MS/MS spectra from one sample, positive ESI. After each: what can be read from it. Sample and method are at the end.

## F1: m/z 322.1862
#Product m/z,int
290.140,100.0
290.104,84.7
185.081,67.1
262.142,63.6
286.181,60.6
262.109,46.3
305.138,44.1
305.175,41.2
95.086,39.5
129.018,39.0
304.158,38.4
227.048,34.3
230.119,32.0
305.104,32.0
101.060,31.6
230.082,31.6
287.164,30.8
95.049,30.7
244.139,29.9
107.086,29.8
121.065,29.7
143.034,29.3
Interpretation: The ion is C14H28NO7+. This scan alone may not settle the call. RT 431 s.

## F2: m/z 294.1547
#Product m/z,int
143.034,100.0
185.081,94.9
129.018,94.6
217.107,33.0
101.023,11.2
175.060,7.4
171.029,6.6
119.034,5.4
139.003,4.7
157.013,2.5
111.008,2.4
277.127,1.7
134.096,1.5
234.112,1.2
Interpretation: [M+NH4]+ of C12H20O7; best candidate, uncertain: CCCCOC(=O)CC(O)(CC(=O)OC)C(=O)OC. Likely class: Carboxylic acids and derivatives. RT 431 s.
Ranked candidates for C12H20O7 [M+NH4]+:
- 64% CCCCOC(=O)CC(O)(CC(=O)OC)C(=O)OC
- 36% not listed
Assigned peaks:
- m/z 217.107 C10H17O5+
- m/z 185.081 C9H13O4+
- m/z 175.060 C7H11O5+
- m/z 143.034 C6H7O4+
- m/z 129.018 C5H5O4+
- m/z 119.034 C4H7O4+
- m/z 101.023 C4H5O3+

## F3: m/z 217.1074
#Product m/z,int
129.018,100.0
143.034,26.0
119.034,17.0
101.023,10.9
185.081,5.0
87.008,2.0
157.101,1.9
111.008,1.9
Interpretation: Ion formula probably C10H17O5+. Likely class: Keto acids and derivatives. RT 431 s.
Assigned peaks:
- m/z 185.081 C9H13O4+
- m/z 143.034 C6H7O4+
- m/z 129.018 C5H5O4+
- m/z 119.034 C4H7O4+
- m/z 101.023 C4H5O3+

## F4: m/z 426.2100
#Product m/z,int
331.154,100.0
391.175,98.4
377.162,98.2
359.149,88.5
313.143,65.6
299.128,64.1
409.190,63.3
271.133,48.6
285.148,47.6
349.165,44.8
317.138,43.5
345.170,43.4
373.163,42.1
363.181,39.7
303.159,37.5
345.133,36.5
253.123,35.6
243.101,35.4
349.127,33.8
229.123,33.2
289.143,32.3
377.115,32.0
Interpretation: No annotation. RT 434 s.

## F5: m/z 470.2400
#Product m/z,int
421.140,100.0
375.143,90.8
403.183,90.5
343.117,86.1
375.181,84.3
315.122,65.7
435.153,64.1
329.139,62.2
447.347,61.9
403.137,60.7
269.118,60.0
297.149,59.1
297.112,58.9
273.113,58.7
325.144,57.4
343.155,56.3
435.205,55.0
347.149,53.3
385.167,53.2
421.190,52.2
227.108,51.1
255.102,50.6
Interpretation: The ion is C23H36NO9+. RT 435 s.

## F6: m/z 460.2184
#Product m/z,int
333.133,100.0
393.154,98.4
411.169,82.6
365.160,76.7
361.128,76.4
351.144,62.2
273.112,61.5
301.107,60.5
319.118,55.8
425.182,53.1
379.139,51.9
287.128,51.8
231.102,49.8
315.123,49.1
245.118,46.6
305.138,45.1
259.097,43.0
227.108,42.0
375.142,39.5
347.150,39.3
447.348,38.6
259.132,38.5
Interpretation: Ion C21H34NO10+, likely [M+NH4]+ of C21H30O10; structure open. RT 436 s.
Assigned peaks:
- m/z 425.182 C21H29O9+
- m/z 393.154 C20H25O8+
- m/z 379.139 C19H23O8+
- m/z 365.160 C19H25O7+
- m/z 361.128 C19H21O7+
- m/z 351.144 C18H23O7+
- m/z 347.150 C19H23O6+
- m/z 333.133 C18H21O6+
- m/z 315.123 C18H19O5+
- m/z 245.118 C15H17O3+
- m/z 231.102 C14H15O3+
- m/z 227.108 C15H15O2+

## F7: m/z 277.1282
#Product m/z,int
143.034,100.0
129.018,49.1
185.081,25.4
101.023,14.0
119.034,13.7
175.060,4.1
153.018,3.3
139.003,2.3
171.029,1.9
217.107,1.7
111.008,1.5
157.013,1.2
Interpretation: [M+H]+ of C12H20O7; best candidate, uncertain: CCCCOC(=O)CC(O)(CC(=O)OC)C(=O)OC. Likely class: Carboxylic acids and derivatives. RT 437 s.
Ranked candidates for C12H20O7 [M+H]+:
- 50% CCCCOC(=O)CC(O)(CC(=O)OC)C(=O)OC
- 50% not listed
Assigned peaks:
- m/z 185.081 C9H13O4+
- m/z 175.060 C7H11O5+
- m/z 143.034 C6H7O4+
- m/z 129.018 C5H5O4+
- m/z 119.034 C4H7O4+
- m/z 101.023 C4H5O3+

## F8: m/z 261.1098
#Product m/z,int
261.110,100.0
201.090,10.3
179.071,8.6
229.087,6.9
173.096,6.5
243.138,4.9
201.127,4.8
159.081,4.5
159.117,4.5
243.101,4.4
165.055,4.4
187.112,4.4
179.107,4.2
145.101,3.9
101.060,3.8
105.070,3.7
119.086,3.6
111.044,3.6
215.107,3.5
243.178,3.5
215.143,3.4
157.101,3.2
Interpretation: Ion C13H18NaO4+, likely [M+Na]+ of C13H18O4; structure open. This scan alone may not settle the call. RT 440 s.
Assigned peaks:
- m/z 261.110 precursor
- m/z 201.090 C13H13O2+
- m/z 187.112 C13H15O+
- m/z 179.107 C11H15O2+
- m/z 179.071 C10H11O3+
- m/z 173.096 C12H13O+
- m/z 165.055 C9H9O3+
- m/z 159.117 C12H15+
- m/z 159.081 C11H11O+
- m/z 157.101 C12H13+
- m/z 145.101 C11H13+
- m/z 119.086 C9H11+
- m/z 111.044 C6H7O2+
- m/z 105.070 C8H9+
- m/z 101.060 C5H9O2+

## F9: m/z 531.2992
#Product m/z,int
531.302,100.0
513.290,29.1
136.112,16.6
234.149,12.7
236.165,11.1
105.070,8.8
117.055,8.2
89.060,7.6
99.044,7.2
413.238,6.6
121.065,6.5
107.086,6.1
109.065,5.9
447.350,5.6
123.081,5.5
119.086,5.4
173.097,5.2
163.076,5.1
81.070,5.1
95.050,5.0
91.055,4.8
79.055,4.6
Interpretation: Mass differences fit H2O to 513.290. Small ions: 136.112 C9H14N+, 123.081 C8H11O+, 121.065 C8H9O+, 119.086 C9H11+, 117.055 C5H9O3+, 109.065 C7H9O+, 107.086 C8H11+, 105.070 C8H9+, 99.044 C5H7O2+, 95.050 C6H7O+, 91.055 C7H7+, 89.060 C4H9O2+, 81.070 C6H9+, 79.055 C6H7+. RT 440 s.

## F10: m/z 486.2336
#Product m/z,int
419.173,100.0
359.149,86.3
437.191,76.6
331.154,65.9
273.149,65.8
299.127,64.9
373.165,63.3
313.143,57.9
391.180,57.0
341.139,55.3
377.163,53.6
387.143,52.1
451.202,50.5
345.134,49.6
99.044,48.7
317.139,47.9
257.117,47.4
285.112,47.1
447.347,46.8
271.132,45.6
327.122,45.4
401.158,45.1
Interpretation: Ion C23H36NO10+, likely [M+NH4]+ of C23H32O10; structure open. RT 444 s.

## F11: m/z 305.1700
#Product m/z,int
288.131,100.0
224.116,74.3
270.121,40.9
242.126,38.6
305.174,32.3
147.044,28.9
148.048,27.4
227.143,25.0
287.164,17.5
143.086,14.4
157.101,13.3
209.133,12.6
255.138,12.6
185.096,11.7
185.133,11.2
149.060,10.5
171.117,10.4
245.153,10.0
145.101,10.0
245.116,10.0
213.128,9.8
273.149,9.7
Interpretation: Probably not a sample metabolite as such: calcium adduct ion, CaC13H31NO2S+. RT 447 s.

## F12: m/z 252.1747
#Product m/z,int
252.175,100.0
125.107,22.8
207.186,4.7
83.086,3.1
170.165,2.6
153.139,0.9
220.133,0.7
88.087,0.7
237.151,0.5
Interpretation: Formula candidates: C10H26N3O2S+ (score 0.23, explains 78%). RT 448 s.

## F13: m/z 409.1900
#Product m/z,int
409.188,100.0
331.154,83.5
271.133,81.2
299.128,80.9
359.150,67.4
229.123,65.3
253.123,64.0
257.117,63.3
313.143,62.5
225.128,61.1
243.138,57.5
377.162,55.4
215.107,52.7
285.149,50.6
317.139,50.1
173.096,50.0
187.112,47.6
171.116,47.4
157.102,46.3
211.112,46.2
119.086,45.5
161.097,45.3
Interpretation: Probably not a sample metabolite as such: calcium adduct ion, CaC17H36NO5Cl+. RT 450 s.

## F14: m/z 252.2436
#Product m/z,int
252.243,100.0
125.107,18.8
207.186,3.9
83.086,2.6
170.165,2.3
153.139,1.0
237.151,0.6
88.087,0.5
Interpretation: [M+H]+ of C15H29N3; best candidate, uncertain: 2,3-dicyclohexyl-1,1-dimethylguanidine, CN(C)C(=NC1CCCCC1)NC1CCCCC1. Likely class: Organonitrogen compounds. RT 450 s.
Ranked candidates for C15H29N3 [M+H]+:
- 51% 2,3-dicyclohexyl-1,1-dimethylguanidine, CN(C)C(=NC1CCCCC1)NC1CCCCC1
- 49% not listed
Assigned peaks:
- m/z 252.243 precursor
- m/z 207.186 C13H23N2+
- m/z 170.165 C9H20N3+
- m/z 153.139 C9H17N2+
- m/z 125.107 C7H13N2+
- m/z 83.086 C6H11+

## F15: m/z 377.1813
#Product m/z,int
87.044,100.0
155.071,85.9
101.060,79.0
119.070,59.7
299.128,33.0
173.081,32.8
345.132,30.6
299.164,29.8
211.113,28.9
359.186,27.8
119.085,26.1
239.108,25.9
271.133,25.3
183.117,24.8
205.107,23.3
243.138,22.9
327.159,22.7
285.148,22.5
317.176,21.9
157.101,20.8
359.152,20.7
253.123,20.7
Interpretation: Ion formula probably C17H29O9+. Another ion of the same compound would help confirm this. RT 451 s.
Assigned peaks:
- m/z 243.138 C16H19O2+
- m/z 211.113 C15H15O+
- m/z 205.107 C9H17O5+
- m/z 183.117 C14H15+
- m/z 173.081 C8H13O4+
- m/z 157.101 C12H13+
- m/z 155.071 C8H11O3+
- m/z 119.085 C9H11+
- m/z 119.070 C5H11O3+
- m/z 101.060 C5H9O2+
- m/z 87.044 C4H7O2+

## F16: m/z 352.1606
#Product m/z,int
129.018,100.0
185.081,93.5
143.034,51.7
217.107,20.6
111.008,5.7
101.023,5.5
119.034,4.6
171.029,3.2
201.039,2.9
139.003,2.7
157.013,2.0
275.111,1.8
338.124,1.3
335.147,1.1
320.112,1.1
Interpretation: Tentatively CCCCOC(=O)COC(=O)CC(O)(CC(=O)OC)C(=O)OC or a related isomer (C14H22O9, [M+NH4]+). Likely class: Carboxylic acids and derivatives. RT 458 s.
Assigned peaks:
- m/z 217.107 C10H17O5+
- m/z 185.081 C9H13O4+
- m/z 143.034 C6H7O4+
- m/z 129.018 C5H5O4+
- m/z 119.034 C4H7O4+
- m/z 111.008 C5H3O3+
- m/z 101.023 C4H5O3+

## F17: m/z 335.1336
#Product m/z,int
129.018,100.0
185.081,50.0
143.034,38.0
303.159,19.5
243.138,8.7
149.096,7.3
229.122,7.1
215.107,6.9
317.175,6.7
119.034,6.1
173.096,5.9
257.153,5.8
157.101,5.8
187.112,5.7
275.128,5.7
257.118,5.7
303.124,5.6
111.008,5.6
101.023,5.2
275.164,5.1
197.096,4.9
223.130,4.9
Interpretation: Ion C14H23O9+, likely [M+H]+ of C14H22O9; structure open. RT 458 s.
Ranked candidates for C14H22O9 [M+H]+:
- 10% CCCCOC(=O)COC(=O)CC(O)(CC(=O)OC)C(=O)OC
- 90% not listed
Assigned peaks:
- m/z 187.112 C13H15O+
- m/z 185.081 C9H13O4+
- m/z 173.096 C12H13O+
- m/z 157.101 C12H13+
- m/z 149.096 C10H13O+
- m/z 143.034 C6H7O4+
- m/z 129.018 C5H5O4+
- m/z 119.034 C4H7O4+
- m/z 111.008 C5H3O3+
- m/z 101.023 C4H5O3+

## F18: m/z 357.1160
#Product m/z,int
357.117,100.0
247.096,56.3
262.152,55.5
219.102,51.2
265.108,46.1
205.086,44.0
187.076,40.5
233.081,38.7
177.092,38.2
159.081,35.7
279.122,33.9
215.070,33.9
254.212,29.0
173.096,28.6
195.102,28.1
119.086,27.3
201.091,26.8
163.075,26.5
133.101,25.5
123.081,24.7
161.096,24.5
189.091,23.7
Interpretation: The ion is C14H22NaO9+. Likely class: Carboxylic acids and derivatives. Another ion of the same compound would help confirm this. RT 459 s.
Assigned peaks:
- m/z 357.117 precursor
- m/z 279.122 C13H20NaO5+
- m/z 265.108 C14H17O5+
- m/z 233.081 C13H13O4+
- m/z 219.102 C13H15O3+
- m/z 215.070 C13H11O3+
- m/z 205.086 C12H13O3+
- m/z 201.091 C13H13O2+
- m/z 195.102 C11H15O3+
- m/z 189.091 C12H13O2+
- m/z 187.076 C12H11O2+
- m/z 177.092 C11H13O2+
- m/z 173.096 C12H13O+
- m/z 163.075 C10H11O2+
- m/z 161.096 C11H13O+
- m/z 159.081 C11H11O+
- m/z 133.101 C10H13+
- m/z 123.081 C8H11O+
- m/z 119.086 C9H11+

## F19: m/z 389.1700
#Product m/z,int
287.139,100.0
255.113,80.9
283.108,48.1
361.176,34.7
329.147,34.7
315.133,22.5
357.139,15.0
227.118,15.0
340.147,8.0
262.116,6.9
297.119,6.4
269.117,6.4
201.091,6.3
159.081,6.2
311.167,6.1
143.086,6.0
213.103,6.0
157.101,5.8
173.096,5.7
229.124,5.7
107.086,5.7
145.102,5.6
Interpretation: Ion C20H25N2O6+, likely [M+H]+ of C20H24N2O6; structure open. RT 461 s.
Assigned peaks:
- m/z 361.176 C19H25N2O5+
- m/z 287.139 C16H19N2O3+
- m/z 283.108 C16H15N2O3+
- m/z 269.117 C17H17O3+
- m/z 255.113 C15H15N2O2+
- m/z 227.118 C14H15N2O+
- m/z 213.103 C13H13N2O+
- m/z 201.091 C13H13O2+
- m/z 173.096 C12H13O+
- m/z 159.081 C11H11O+
- m/z 157.101 C12H13+
- m/z 145.102 C11H13+
- m/z 143.086 C11H11+
- m/z 107.086 C8H11+

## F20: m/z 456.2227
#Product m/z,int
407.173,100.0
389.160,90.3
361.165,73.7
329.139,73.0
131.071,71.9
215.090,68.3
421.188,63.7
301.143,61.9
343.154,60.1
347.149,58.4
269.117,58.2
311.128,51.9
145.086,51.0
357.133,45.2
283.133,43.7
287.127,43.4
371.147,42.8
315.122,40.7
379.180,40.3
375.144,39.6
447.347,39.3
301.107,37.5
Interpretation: Ion C22H34NO9+, likely [M+NH4]+ of C22H30O9; structure open. RT 462 s.
Assigned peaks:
- m/z 421.188 C22H29O8+
- m/z 389.160 C21H25O7+
- m/z 375.144 C20H23O7+
- m/z 361.165 C20H25O6+
- m/z 357.133 C20H21O6+
- m/z 347.149 C19H23O6+
- m/z 343.154 C20H23O5+
- m/z 329.139 C19H21O5+
- m/z 311.128 C19H19O4+
- m/z 145.086 C7H13O3+
- m/z 131.071 C6H11O3+

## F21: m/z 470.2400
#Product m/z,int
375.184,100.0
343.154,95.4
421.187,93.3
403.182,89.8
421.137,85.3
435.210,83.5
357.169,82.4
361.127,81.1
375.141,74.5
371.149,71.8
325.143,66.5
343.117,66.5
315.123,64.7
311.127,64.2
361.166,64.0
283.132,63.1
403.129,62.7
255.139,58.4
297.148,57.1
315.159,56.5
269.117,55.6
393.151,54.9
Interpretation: Ion C23H36NO9+, likely [M+NH4]+ of C23H32O9; structure open. RT 464 s.

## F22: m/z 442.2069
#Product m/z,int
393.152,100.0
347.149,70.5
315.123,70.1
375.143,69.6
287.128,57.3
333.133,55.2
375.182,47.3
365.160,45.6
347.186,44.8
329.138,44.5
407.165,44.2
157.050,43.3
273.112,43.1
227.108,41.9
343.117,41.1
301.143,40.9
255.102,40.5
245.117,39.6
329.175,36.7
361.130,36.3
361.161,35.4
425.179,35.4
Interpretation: Ion C21H32NO9+, likely [M+NH4]+ of C21H28O9; structure open. RT 465 s.
Assigned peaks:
- m/z 375.143 C20H23O7+
- m/z 365.160 C19H25O7+
- m/z 361.130 C19H21O7+
- m/z 347.186 C20H27O5+
- m/z 347.149 C19H23O6+
- m/z 343.117 C19H19O6+
- m/z 333.133 C18H21O6+
- m/z 329.175 C20H25O4+
- m/z 329.138 C19H21O5+
- m/z 315.123 C18H19O5+
- m/z 301.143 C18H21O4+
- m/z 245.117 C15H17O3+
- m/z 227.108 C15H15O2+
- m/z 157.050 C7H9O4+

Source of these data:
Source given for the study: environmental samples
Mass spectrometer: Q Exactive
Sample: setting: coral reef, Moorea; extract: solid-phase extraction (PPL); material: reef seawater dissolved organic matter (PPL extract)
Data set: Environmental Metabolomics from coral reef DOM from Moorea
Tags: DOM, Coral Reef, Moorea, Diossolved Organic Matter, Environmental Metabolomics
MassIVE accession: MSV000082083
